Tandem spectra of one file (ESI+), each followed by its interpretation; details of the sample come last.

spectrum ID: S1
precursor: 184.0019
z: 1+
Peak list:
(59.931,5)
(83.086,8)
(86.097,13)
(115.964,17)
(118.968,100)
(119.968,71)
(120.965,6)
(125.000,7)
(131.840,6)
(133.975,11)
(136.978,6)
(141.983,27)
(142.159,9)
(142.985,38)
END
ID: Reads as inorganic or metal-containing ion. Observed at 422 s.

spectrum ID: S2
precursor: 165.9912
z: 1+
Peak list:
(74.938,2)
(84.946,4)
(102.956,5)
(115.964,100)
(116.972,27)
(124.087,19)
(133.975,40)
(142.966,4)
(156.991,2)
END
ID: Reads as inorganic or metal-containing ion. Observed at 428 s.

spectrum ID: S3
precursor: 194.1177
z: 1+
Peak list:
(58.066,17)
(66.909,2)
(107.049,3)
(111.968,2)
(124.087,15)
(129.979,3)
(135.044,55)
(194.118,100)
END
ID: Tentatively (4-carboxyphenyl)methyl-trimethylazanium, C[N+](C)(C)Cc1ccc(C(=O)O)cc1 (C11H16NO2, [M]+). Observed at 431 s.
Possible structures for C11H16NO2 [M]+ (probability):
  57% (4-carboxyphenyl)methyl-trimethylazanium, C[N+](C)(C)Cc1ccc(C(=O)O)cc1
  6% (3-carboxyphenyl)methyl-trimethylazanium, C[N+](C)(C)Cc1cccc(C(=O)O)c1
  37% something else
Peaks:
  58.066: C3H8N+
  107.049: C7H7O+ (C4H9NO lost)
  135.044: C8H7O2+ (C3H9N lost)
  194.118: precursor

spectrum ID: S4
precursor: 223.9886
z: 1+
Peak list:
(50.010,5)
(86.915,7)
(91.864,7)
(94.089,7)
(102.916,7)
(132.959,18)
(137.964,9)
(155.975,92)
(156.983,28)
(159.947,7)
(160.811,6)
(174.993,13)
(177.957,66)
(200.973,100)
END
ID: Reads as inorganic or metal-containing ion. Observed at 433 s.

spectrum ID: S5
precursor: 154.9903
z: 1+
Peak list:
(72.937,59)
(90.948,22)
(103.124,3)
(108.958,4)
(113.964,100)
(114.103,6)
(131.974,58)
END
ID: Reads as inorganic or metal-containing ion. Observed at 438 s.

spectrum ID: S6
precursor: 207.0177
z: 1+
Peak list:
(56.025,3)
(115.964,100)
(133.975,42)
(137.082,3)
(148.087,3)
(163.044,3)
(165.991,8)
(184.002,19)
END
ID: Reads as inorganic or metal-containing ion. This scan alone may not settle the call. Observed at 466 s.

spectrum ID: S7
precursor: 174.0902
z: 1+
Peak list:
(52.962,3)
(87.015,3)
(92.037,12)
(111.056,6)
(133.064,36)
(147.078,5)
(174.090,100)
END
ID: Precursor loses HCN to 147.078. No confident formula. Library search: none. Observed at 521 s.

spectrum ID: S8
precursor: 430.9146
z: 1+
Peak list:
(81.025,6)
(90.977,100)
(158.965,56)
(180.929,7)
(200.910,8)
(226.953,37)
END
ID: Likely salt cluster ion: C6H6O12Na7+. Observed at 610 s.

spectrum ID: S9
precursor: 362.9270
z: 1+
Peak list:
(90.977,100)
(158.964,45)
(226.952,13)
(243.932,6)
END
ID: Likely salt cluster ion: C5H5O10Na6+. Observed at 610 s.

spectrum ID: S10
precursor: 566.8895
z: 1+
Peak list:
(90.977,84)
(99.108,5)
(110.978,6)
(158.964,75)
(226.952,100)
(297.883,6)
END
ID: Reads as inorganic or metal-containing ion. Observed at 612 s.

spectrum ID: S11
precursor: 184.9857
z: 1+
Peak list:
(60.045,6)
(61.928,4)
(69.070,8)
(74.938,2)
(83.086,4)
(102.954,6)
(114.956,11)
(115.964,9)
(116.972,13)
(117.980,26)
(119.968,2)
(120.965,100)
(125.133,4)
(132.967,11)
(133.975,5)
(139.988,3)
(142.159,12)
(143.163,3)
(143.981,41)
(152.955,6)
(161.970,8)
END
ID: No confident formula. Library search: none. Observed at 613 s.

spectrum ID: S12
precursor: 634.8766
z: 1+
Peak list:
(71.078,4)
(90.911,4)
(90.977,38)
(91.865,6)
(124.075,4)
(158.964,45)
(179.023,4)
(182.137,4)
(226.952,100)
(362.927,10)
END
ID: Reads as inorganic or metal-containing ion. Observed at 613 s.

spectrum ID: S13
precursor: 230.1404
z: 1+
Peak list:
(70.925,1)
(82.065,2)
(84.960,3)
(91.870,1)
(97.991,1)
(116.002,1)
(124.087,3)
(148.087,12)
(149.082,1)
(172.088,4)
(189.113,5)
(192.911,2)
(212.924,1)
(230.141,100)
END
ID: Tentative composition C12H16N5+. Observed at 613 s.
Peaks:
  82.065: C5H8N+
  124.087: C6H10N3+
  148.087: C8H10N3+ (C4H6N2 lost)
  149.082: C7H9N4+ (C5H7N lost)
  172.088: C10H10N3+ (C2H6N2 lost)
  189.113: C10H13N4+ (C2H3N lost)
  230.141: precursor

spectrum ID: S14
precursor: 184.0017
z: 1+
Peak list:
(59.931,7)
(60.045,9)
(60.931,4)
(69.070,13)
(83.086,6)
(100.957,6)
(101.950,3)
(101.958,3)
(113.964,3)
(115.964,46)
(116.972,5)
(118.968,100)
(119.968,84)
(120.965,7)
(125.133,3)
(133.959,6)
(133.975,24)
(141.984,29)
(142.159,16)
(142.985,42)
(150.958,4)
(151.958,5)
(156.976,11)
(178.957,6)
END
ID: Reads as inorganic or metal-containing ion. Observed at 614 s.

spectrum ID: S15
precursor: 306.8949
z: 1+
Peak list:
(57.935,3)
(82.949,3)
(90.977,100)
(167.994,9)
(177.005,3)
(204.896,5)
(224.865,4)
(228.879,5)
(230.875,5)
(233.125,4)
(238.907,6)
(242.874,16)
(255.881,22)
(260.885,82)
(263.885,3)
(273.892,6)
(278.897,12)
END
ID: Reads as inorganic or metal-containing ion. Observed at 614 s.

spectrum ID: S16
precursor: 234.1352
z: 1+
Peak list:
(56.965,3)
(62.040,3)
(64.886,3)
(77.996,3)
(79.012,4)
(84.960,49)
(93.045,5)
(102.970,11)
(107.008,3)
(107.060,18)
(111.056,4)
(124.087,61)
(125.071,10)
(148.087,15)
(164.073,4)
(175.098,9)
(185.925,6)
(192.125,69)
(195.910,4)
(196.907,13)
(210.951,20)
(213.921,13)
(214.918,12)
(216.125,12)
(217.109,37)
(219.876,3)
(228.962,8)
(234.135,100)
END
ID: Tentative composition C11H16N5O+. This spectrum alone may not be enough to confirm it. Observed at 614 s.
Peaks:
  93.045: C5H5N2+
  107.060: C6H7N2+
  111.056: C5H7N2O+
  124.087: C6H10N3+
  125.071: C6H9N2O+
  148.087: C8H10N3+ (C3H6N2O lost)
  175.098: C9H11N4+ (C2H5NO lost)
  192.125: C9H14N5+ (C2H2O lost)
  216.125: C11H14N5+ (H2O lost)
  217.109: C11H13N4O+ (NH3 lost)
  234.135: precursor

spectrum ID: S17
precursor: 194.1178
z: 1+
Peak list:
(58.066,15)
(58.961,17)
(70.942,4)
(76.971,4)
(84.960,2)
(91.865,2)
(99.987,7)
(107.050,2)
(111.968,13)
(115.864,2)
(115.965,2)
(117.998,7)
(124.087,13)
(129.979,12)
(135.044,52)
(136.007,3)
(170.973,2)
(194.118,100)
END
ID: Ion formula C11H16NO2+; adduct and structure open. Observed at 614 s.

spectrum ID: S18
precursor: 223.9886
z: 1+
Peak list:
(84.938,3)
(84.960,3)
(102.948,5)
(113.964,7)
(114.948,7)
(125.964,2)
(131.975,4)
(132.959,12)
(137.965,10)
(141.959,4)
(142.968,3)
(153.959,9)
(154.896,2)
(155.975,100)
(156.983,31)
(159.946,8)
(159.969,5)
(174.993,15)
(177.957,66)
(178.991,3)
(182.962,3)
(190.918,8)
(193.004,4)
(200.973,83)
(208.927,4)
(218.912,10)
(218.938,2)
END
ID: Reads as inorganic or metal-containing ion. Observed at 615 s.

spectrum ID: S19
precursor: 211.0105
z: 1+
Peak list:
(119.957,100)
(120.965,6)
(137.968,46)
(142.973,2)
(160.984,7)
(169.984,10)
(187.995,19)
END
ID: Reads as inorganic or metal-containing ion. Observed at 615 s.

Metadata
Organism or sample type: Homo sapiens
MS platform: Q Exactive
Time: 14 days before diet
Clinical group: rheumatoid arthritis
Treatment: Rox diet
Material: blood plasma
Title: Pilot Data - Human Rheumatoid arthritis
